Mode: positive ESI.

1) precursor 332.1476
pico 316.139 intens. 4
pico 316.060 intens. 4
pico 313.219 intens. 6
pico 306.042 intens. 5
pico 303.047 intens. 6
pico 289.046 intens. 4
pico 257.006 intens. 5
pico 249.013 intens. 5
pico 223.025 intens. 4
pico 218.006 intens. 5
pico 160.987 intens. 3
pico 157.076 intens. 4
pico 150.062 intens. 5
pico 149.060 intens. 100 C9H9O2+
pico 149.033 intens. 17
pico 148.994 intens. 7
pico 137.061 intens. 5 C8H9O2+
pico 105.034 intens. 27 C7H5O+
Composition C18H22NO5+; not identified further. A better scan would help confirm this. It comes off at 54 s.
Ranked candidates for C18H18O5 [M+NH4]+: Diethylene glycol dibenzoate, O=C(OCCOCCOC(=O)c1ccccc1)c1ccccc1, p=30%; not listed, p=70%

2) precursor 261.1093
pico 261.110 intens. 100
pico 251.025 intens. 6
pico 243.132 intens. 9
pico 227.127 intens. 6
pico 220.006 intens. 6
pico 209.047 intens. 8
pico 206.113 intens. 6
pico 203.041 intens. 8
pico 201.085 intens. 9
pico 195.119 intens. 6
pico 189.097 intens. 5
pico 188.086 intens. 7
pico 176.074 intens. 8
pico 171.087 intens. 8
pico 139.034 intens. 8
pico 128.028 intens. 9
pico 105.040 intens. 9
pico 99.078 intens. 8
Ion formula probably C15H17O4+. A better scan would help confirm this. It comes off at 53 s.

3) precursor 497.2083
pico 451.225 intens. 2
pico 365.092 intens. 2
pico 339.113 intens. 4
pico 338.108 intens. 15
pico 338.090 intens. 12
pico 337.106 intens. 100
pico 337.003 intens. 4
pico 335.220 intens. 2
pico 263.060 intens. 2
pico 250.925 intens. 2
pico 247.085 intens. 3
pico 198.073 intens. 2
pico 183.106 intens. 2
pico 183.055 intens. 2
Candidate ion formulas, none certain: C27H33N2O5S+ (score 0.12, explains 80%). It comes off at 85 s.

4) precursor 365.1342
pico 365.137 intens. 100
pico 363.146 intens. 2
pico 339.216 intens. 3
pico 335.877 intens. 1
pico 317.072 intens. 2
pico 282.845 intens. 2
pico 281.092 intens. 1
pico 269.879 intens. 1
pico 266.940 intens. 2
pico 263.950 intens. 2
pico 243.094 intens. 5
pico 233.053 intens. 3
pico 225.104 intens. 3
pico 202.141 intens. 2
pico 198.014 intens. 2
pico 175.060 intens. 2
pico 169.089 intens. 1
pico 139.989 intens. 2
Composition C20H22NaO5+; not identified further. This ion alone may not settle the call. It comes off at 47 s.

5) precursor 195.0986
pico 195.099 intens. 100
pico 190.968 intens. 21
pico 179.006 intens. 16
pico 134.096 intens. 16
Ion formula probably C9H16NaO3+. This ion alone may not settle the call. It comes off at 86 s.

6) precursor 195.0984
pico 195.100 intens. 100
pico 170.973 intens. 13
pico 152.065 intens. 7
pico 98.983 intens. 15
Composition C9H16NaO3+; not identified further. This ion alone may not settle the call. It comes off at 53 s.

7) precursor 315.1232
pico 310.086 intens. 3
pico 287.099 intens. 4
pico 264.063 intens. 6
pico 260.969 intens. 4
pico 260.048 intens. 2
pico 258.920 intens. 3
pico 257.243 intens. 3
pico 252.106 intens. 3
pico 246.044 intens. 4
pico 237.048 intens. 4
pico 215.027 intens. 4
pico 150.065 intens. 13
pico 149.060 intens. 100 C9H9O2+
pico 149.003 intens. 4
pico 122.098 intens. 3
pico 105.030 intens. 18
pico 91.060 intens. 4
Likely Diethylene glycol dibenzoate, O=C(OCCOCCOC(=O)c1ccccc1)c1ccccc1 (C18H18O5, [M+H]+). A better scan would help confirm this. It comes off at 48 s.
Ranked candidates for C18H18O5 [M+H]+: Diethylene glycol dibenzoate, O=C(OCCOCCOC(=O)c1ccccc1)c1ccccc1, p=87%; not listed, p=13%

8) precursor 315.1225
pico 315.118 intens. 3
pico 183.093 intens. 8
pico 177.121 intens. 3
pico 173.135 intens. 3
pico 170.049 intens. 4
pico 163.082 intens. 4
pico 151.034 intens. 2
pico 150.064 intens. 12
pico 150.037 intens. 5
pico 149.059 intens. 100 C9H9O2+
pico 130.124 intens. 4
pico 118.860 intens. 3
pico 105.032 intens. 19 C7H5O+
pico 77.044 intens. 4
Tentatively Diethylene glycol dibenzoate, O=C(OCCOCCOC(=O)c1ccccc1)c1ccccc1 (C18H18O5, [M+H]+). A better scan would help confirm this. It comes off at 84 s.
Ranked candidates for C18H18O5 [M+H]+: Diethylene glycol dibenzoate, O=C(OCCOCCOC(=O)c1ccccc1)c1ccccc1, p=63%; not listed, p=37%

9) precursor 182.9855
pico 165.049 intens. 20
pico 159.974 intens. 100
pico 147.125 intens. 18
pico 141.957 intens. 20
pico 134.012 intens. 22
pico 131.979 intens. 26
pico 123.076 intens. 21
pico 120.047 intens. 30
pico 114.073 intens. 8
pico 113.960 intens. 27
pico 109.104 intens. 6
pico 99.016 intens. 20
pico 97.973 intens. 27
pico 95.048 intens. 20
Ion formula probably C9H4NaOS+. A better scan would help confirm this. Some main peaks are unassigned, so the spectrum may be mixed. It comes off at 47 s.

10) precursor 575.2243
pico 405.082 intens. 7
pico 366.148 intens. 9
pico 366.120 intens. 12
pico 365.140 intens. 100
pico 356.103 intens. 8
pico 338.106 intens. 18
pico 337.106 intens. 85
pico 337.057 intens. 12 C15H13O9+
pico 282.116 intens. 8
pico 281.079 intens. 8
pico 275.008 intens. 10
pico 262.101 intens. 7
pico 261.103 intens. 31
pico 233.079 intens. 13
pico 220.021 intens. 13
pico 219.051 intens. 8 C8H11O7+
pico 133.021 intens. 7
pico 123.047 intens. 8
Ion C31H36NaO9+, likely [M+Na]+ of C31H36O9; structure open. A better scan would help confirm this. It comes off at 64 s.

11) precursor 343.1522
pico 341.219 intens. 6
pico 319.116 intens. 6
pico 299.081 intens. 5
pico 287.065 intens. 6
pico 259.102 intens. 5
pico 251.076 intens. 9
pico 227.007 intens. 9
pico 199.057 intens. 5
pico 197.074 intens. 9
pico 181.053 intens. 5
pico 175.059 intens. 6 C7H11O5+
pico 167.136 intens. 5
pico 167.064 intens. 5
pico 164.077 intens. 26
pico 163.075 intens. 100 C10H11O2+
pico 157.087 intens. 5 C8H13O3+
pico 153.062 intens. 7
pico 105.032 intens. 39 C7H5O+
Tentatively Di(propylene glycol) dibenzoate, CC(COCC(C)OC(=O)c1ccccc1)OC(=O)c1ccccc1 (C20H22O5, [M+H]+). Class: Benzene and substituted derivatives. It comes off at 48 s.
Ranked candidates for C20H22O5 [M+H]+: Di(propylene glycol) dibenzoate, CC(COCC(C)OC(=O)c1ccccc1)OC(=O)c1ccccc1, p=54%; 2-(2-benzoyloxypropoxy)propyl benzoate, CC(COC(=O)c1ccccc1)OCC(C)OC(=O)c1ccccc1, p=10%; 3-(3-benzoyloxypropoxy)propyl benzoate, O=C(OCCCOCCCOC(=O)c1ccccc1)c1ccccc1, p=7%; not listed, p=29%

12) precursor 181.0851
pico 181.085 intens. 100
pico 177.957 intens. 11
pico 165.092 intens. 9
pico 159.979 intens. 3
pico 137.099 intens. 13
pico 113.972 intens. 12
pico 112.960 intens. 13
Ion formula probably C10H13O3+. A better scan would help confirm this. It comes off at 56 s.

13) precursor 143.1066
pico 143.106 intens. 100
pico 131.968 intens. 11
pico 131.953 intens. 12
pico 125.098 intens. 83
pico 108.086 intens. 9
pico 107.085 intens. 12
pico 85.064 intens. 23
Composition C8H15O2+; not identified further. A better scan would help confirm this. It comes off at 87 s.

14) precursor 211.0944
pico 209.073 intens. 8
pico 193.017 intens. 9
pico 185.998 intens. 4
pico 177.047 intens. 6
pico 167.062 intens. 3
pico 154.904 intens. 6
pico 153.059 intens. 7
pico 150.064 intens. 8
pico 149.179 intens. 3
pico 149.059 intens. 100 C9H9O2+
pico 149.027 intens. 13
pico 149.005 intens. 10
pico 123.046 intens. 10
pico 121.067 intens. 10
pico 110.056 intens. 5
pico 107.043 intens. 2
pico 105.036 intens. 10
Likely 2-(2-Hydroxyethoxy)ethyl benzoate, O=C(OCCOCCO)c1ccccc1 (C11H14O4, [M+H]+). A better scan would help confirm this. It comes off at 65 s.
Ranked candidates for C11H14O4 [M+H]+: 2-(2-Hydroxyethoxy)ethyl benzoate, O=C(OCCOCCO)c1ccccc1, p=72%; not listed, p=28%

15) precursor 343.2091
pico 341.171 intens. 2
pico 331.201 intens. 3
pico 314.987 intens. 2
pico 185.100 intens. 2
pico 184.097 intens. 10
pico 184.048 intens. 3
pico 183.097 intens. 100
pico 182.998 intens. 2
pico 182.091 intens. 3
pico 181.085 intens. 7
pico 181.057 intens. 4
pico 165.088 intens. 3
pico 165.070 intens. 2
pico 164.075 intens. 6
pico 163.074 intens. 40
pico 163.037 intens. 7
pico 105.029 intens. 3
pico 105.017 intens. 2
Composition C16H32NaO6+; not identified further. A better scan would help confirm this. Some main peaks are unassigned, so the spectrum may be mixed. It comes off at 86 s.

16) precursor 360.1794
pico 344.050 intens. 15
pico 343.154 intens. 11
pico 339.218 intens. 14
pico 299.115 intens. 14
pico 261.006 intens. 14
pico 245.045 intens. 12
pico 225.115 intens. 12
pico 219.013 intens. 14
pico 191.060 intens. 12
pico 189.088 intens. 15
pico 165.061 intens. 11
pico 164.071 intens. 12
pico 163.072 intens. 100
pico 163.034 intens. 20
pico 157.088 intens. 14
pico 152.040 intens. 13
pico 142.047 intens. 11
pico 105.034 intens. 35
Ion formula probably C20H26NO5+. A better scan would help confirm this. Some main peaks are unassigned, so the spectrum may be mixed. It comes off at 60 s.

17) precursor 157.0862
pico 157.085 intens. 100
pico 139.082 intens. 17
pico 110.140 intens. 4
Ion formula probably C8H13O3+. A better scan would help confirm this. It comes off at 91 s.

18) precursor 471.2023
pico 469.198 intens. 3
pico 451.106 intens. 3
pico 390.907 intens. 3
pico 352.067 intens. 3
pico 338.108 intens. 20
pico 338.045 intens. 4
pico 337.103 intens. 100 C18H18NaO5+
pico 337.002 intens. 3
pico 267.160 intens. 2
pico 261.940 intens. 3
pico 261.106 intens. 20
pico 245.229 intens. 3
pico 234.083 intens. 3
pico 233.078 intens. 10
pico 184.940 intens. 4
pico 158.072 intens. 3
pico 157.084 intens. 9
pico 154.071 intens. 4
Ion formula probably C24H32NaO8+. A better scan would help confirm this. It comes off at 58 s.

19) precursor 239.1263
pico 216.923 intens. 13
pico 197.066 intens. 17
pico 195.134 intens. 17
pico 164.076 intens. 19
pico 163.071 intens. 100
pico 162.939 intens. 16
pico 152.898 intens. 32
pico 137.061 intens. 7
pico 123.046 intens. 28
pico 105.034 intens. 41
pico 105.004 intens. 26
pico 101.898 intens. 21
Composition C13H19O4+; not identified further. A better scan would help confirm this. Some main peaks are unassigned, so the spectrum may be mixed. It comes off at 61 s.

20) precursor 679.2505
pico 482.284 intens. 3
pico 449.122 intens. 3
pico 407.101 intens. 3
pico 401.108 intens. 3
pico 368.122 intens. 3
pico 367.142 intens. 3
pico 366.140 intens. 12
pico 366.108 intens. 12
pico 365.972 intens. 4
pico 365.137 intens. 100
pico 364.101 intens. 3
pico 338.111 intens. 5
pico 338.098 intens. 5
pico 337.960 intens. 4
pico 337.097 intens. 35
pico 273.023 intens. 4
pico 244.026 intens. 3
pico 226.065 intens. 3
Ion formula probably C35H35N8O5S+. A better scan would help confirm this. It comes off at 86 s.
Ranked candidates for C35H34N8O5S [M+H]+: [C-]#[N+]C(=Cc1cc2c(s1)-c1ccc(N(C)CCOC(=O)NCc3ccc(COc4nc(N)nc5nc[nH]c45)cc3)cc1C2(C)C)C(=O)OC, p=16%; COC(=O)C(C#N)=Cc1cc2c(s1)-c1ccc(N(C)CCOC(=O)NCc3ccc(COc4nc(N)nc5nc[nH]c45)cc3)cc1C2(C)C, p=7%; not listed, p=77%

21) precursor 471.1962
pico 442.290 intens. 5
pico 424.795 intens. 4
pico 413.210 intens. 3
pico 382.986 intens. 3
pico 338.113 intens. 33
pico 338.070 intens. 11
pico 337.773 intens. 3
pico 337.103 intens. 100 C18H18NaO5+
pico 327.052 intens. 3
pico 326.999 intens. 6
pico 304.120 intens. 3
pico 295.102 intens. 3
pico 295.078 intens. 4
pico 276.050 intens. 4
pico 261.109 intens. 15 C13H18NaO4+
pico 163.086 intens. 5
pico 157.073 intens. 3
pico 149.065 intens. 6
Ion C24H32NaO8+, likely [M+Na]+ of C24H32O8; structure open. A better scan would help confirm this. It comes off at 57 s.

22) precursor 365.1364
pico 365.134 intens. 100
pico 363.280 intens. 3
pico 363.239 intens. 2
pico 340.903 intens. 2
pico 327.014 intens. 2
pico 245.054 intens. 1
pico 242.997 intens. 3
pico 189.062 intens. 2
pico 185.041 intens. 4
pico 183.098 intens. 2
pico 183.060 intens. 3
Ion formula probably C20H22NaO5+. A better scan would help confirm this. It comes off at 78 s.

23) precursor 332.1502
pico 315.128 intens. 9
pico 315.102 intens. 7
pico 311.067 intens. 11
pico 302.034 intens. 10
pico 271.114 intens. 6
pico 267.239 intens. 5
pico 266.248 intens. 8
pico 253.157 intens. 9
pico 244.982 intens. 11
pico 165.054 intens. 10 C9H9O3+
pico 151.094 intens. 9
pico 150.064 intens. 11
pico 149.058 intens. 100 C9H9O2+
pico 147.101 intens. 2
Ion formula probably C18H22NO5+. It comes off at 89 s.
Ranked candidates for C18H18O5 [M+NH4]+: Diethylene glycol dibenzoate, O=C(OCCOCCOC(=O)c1ccccc1)c1ccccc1, p=28%; not listed, p=72%

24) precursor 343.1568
pico 341.119 intens. 3
pico 339.194 intens. 2
pico 328.113 intens. 2
pico 325.275 intens. 3
pico 309.197 intens. 4
pico 272.958 intens. 3
pico 226.951 intens. 3
pico 213.067 intens. 3
pico 209.057 intens. 4
pico 205.102 intens. 3
pico 199.038 intens. 2
pico 177.056 intens. 3
pico 164.080 intens. 10
pico 163.074 intens. 100 C10H11O2+
pico 151.027 intens. 3
pico 106.045 intens. 4
pico 105.034 intens. 16 C7H5O+ benzoyl
pico 91.060 intens. 3
Likely Di(propylene glycol) dibenzoate, CC(COCC(C)OC(=O)c1ccccc1)OC(=O)c1ccccc1 (C20H22O5, [M+H]+). A better scan would help confirm this. It comes off at 54 s.
Ranked candidates for C20H22O5 [M+H]+: Di(propylene glycol) dibenzoate, CC(COCC(C)OC(=O)c1ccccc1)OC(=O)c1ccccc1, p=78%; 2-(2-benzoyloxypropoxy)propyl benzoate, CC(COC(=O)c1ccccc1)OCC(C)OC(=O)c1ccccc1, p=4%; not listed, p=18%

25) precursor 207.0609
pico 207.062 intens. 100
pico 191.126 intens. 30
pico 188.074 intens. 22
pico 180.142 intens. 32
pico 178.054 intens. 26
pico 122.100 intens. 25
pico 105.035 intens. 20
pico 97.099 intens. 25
Ion formula probably C9H12NaO4+. A better scan would help confirm this. Some main peaks are unassigned, so the spectrum may be mixed. It comes off at 71 s.

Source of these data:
Organism or sample type: Homo sapiens
Acquired on: maXis
Preparation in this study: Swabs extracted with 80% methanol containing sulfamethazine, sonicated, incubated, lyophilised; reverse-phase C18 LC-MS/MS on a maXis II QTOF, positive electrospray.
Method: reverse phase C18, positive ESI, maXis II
Treatment: decomposition of donor body outdoors
Extract: 80% methanol
Material: skin swab
Clinical group: deceased
Project: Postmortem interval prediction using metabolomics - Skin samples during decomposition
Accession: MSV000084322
